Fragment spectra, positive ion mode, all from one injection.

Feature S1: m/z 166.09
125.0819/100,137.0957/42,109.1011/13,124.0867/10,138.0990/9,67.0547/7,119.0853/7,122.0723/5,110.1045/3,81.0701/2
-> Unassigned. Observed at 541 s.

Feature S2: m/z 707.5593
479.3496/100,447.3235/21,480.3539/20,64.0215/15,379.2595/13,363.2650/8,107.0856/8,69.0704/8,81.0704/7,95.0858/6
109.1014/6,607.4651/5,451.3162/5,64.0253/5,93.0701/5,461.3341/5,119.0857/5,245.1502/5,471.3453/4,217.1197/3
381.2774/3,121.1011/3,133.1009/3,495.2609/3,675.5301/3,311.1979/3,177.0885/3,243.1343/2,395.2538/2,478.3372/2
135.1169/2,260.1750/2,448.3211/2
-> Low-mass fragments fit 119.0857 C9H11+, 109.1014 C8H13+, 107.0856 C8H11+, 95.0858 C7H11+, 93.0701 C7H9+, 81.0704 C6H9+, 69.0704 C5H9+. Observed at 615 s.

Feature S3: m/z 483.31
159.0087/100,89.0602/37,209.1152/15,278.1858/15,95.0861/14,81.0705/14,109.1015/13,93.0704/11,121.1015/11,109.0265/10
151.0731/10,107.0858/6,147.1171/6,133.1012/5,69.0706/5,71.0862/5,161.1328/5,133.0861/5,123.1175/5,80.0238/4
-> Low-mass fragments fit 161.1328 C12H17+, 147.1171 C11H15+, 109.1015 C8H13+, 107.0858 C8H11+, 95.0861 C7H11+, 93.0704 C7H9+, 89.0602 C4H9O2+, 81.0705 C6H9+, 71.0862 C5H11+, 69.0706 C5H9+. Often a marker: 89.0602 (polyethylene glycol unit); isomers are possible. Observed at 507 s.

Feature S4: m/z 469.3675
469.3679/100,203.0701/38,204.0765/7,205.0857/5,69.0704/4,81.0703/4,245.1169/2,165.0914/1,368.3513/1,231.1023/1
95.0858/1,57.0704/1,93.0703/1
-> Low-mass fragments fit 81.0703 C6H9+, 69.0704 C5H9+. Observed at 589 s.

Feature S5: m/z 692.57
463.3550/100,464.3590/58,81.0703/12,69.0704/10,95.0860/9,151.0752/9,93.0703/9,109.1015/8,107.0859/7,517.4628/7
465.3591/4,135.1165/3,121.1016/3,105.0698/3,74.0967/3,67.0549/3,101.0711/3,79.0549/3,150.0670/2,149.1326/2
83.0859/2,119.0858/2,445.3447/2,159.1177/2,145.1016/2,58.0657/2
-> Low-mass fragments fit 109.1015 C8H13+, 107.0859 C8H11+, 95.0860 C7H11+, 93.0703 C7H9+, 81.0703 C6H9+, 69.0704 C5H9+. Observed at 601 s.

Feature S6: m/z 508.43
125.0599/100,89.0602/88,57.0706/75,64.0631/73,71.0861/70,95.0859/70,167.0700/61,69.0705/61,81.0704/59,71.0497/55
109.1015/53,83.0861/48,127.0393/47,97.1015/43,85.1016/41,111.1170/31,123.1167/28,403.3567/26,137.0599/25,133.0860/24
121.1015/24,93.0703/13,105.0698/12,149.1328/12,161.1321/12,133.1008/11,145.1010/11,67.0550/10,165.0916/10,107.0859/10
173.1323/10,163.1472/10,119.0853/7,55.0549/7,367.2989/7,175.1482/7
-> Low-mass fragments fit 173.1323 C13H17+, 165.0916 C10H13O2+, 161.1321 C12H17+, 149.1328 C11H17+, 145.1010 C11H13+, 127.0393 C6H7O3+, 125.0599 C7H9O2+, 123.1167 C9H15+, 119.0853 C9H11+, 111.1170 C8H15+, 109.1015 C8H13+, 107.0859 C8H11+, 105.0698 C8H9+, 97.1015 C7H13+, 95.0859 C7H11+, 93.0703 C7H9+, 89.0602 C4H9O2+, 85.1016 C6H13+, 83.0861 C6H11+, 81.0704 C6H9+, 71.0861 C5H11+, 71.0497 C4H7O+, 69.0705 C5H9+, 67.0550 C5H7+, 57.0706 C4H9+, 55.0549 C4H7+. Often a marker: 89.0602 (polyethylene glycol unit); isomers are possible. Observed at 524 s.

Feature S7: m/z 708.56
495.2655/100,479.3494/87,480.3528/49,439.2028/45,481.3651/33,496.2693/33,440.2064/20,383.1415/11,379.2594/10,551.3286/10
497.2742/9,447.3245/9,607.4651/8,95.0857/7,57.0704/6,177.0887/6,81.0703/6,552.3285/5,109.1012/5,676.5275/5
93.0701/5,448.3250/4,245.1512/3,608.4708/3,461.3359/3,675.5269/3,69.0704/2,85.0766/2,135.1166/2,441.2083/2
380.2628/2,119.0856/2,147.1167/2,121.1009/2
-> Ion formula probably C44H76NaO5+. What was isolated is the M+1 isotope of that ion. Observed at 601 s.

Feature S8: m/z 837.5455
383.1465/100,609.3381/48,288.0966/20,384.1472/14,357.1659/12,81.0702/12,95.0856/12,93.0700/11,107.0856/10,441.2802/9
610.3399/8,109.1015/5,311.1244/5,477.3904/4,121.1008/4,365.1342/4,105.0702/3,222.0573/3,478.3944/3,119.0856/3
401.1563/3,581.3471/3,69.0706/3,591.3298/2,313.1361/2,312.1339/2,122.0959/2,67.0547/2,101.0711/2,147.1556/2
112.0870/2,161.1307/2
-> Low-mass fragments fit 109.1015 C8H13+, 107.0856 C8H11+, 95.0856 C7H11+, 93.0700 C7H9+, 81.0702 C6H9+. Observed at 615 s.

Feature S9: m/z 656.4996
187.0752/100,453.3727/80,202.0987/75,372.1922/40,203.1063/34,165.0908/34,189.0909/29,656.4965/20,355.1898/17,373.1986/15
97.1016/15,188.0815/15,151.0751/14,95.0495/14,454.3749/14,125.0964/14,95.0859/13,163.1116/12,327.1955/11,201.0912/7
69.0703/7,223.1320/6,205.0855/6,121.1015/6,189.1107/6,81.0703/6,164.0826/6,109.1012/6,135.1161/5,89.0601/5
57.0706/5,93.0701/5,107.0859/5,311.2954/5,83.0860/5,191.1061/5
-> Low-mass fragments fit 125.0964 C8H13O+, 109.1012 C8H13+, 107.0859 C8H11+, 97.1016 C7H13+, 95.0859 C7H11+, 95.0495 C6H7O+, 93.0701 C7H9+, 89.0601 C4H9O2+, 81.0703 C6H9+, 69.0703 C5H9+, 57.0706 C4H9+. Observed at 554 s.

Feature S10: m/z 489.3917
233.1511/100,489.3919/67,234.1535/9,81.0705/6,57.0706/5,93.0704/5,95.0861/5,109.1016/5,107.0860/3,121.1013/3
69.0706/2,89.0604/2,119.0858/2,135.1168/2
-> Low-mass fragments fit 93.0704 C7H9+, 81.0705 C6H9+, 57.0706 C4H9+. Observed at 516 s.

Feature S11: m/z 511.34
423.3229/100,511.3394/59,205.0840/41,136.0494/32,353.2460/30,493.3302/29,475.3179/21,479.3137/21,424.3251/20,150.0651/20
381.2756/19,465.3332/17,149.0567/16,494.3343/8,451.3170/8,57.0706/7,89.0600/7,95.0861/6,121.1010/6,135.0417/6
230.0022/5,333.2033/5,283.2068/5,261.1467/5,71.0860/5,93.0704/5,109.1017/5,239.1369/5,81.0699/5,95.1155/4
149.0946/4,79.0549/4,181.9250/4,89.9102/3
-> Low-mass fragments fit 95.0861 C7H11+, 89.0600 C4H9O2+, 57.0706 C4H9+. Observed at 615 s.

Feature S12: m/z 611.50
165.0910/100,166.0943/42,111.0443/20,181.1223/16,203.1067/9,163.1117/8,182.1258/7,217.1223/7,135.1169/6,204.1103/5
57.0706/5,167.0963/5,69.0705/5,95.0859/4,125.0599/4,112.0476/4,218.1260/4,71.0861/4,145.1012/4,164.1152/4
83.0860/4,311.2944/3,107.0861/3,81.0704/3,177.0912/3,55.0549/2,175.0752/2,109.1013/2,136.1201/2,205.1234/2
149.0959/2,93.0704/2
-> Low-mass fragments fit 111.0443 C6H7O2+. Observed at 563 s.

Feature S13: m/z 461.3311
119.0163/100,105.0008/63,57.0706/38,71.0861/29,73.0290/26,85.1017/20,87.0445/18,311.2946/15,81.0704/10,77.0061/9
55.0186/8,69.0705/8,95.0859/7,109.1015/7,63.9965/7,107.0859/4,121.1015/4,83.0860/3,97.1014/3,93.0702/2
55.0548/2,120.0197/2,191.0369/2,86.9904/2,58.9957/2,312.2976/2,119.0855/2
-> Low-mass fragments fit 109.1015 C8H13+, 95.0859 C7H11+, 87.0445 C4H7O2+, 85.1017 C6H13+, 81.0704 C6H9+, 73.0290 C3H5O2+, 71.0861 C5H11+, 69.0705 C5H9+, 57.0706 C4H9+, 55.0186 C3H3O+. Observed at 506 s.

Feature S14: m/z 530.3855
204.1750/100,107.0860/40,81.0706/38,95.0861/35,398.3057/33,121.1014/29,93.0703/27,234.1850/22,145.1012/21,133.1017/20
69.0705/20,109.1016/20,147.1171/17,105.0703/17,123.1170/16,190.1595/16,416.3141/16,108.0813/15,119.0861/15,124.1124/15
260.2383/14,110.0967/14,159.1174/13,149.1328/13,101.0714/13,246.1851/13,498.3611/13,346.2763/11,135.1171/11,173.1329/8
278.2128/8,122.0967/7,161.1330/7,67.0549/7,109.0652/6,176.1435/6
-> Low-mass fragments fit 173.1329 C13H17+, 161.1330 C12H17+, 159.1174 C12H15+, 149.1328 C11H17+, 147.1171 C11H15+, 145.1012 C11H13+, 124.1124 C8H14N+, 123.1170 C9H15+, 122.0967 C8H12N+, 119.0861 C9H11+, 110.0967 C7H12N+, 109.1016 C8H13+, 109.0652 C7H9O+, 108.0813 C7H10N+, 107.0860 C8H11+, 105.0703 C8H9+, 101.0714 C4H9N2O+, 95.0861 C7H11+, 93.0703 C7H9+, 81.0706 C6H9+, 69.0705 C5H9+, 67.0549 C5H7+. Observed at 537 s.

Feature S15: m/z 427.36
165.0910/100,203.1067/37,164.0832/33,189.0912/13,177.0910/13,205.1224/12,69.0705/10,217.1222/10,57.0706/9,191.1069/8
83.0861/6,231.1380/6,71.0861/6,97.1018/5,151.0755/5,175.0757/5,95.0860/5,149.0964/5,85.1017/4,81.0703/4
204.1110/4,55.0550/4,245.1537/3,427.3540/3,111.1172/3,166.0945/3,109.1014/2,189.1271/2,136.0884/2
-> Low-mass fragments fit 97.1018 C7H13+, 83.0861 C6H11+, 71.0861 C5H11+, 69.0705 C5H9+, 57.0706 C4H9+. Observed at 587 s.

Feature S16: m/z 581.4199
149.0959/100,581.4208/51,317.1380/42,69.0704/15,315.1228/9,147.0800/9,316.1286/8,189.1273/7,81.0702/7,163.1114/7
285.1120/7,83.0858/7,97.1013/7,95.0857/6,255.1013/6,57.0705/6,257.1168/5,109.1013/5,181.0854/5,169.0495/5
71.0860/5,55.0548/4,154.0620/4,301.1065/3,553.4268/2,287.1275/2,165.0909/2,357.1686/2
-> Low-mass fragments fit 97.1013 C7H13+, 95.0857 C7H11+, 83.0858 C6H11+, 81.0702 C6H9+, 69.0704 C5H9+, 57.0705 C4H9+. Observed at 595 s.

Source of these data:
Organism: Euphorbiaceae
Instrument: Q-Exactive Plus
Preparation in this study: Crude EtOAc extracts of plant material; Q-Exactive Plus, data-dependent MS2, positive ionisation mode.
Extract: ethyl acetate
Setting: New Caledonia
Method: Q-Exactive Plus, ddMS2, positive mode
Material: plant crude extract
Title: New Caledonian Euphorbiaceae part1
MassIVE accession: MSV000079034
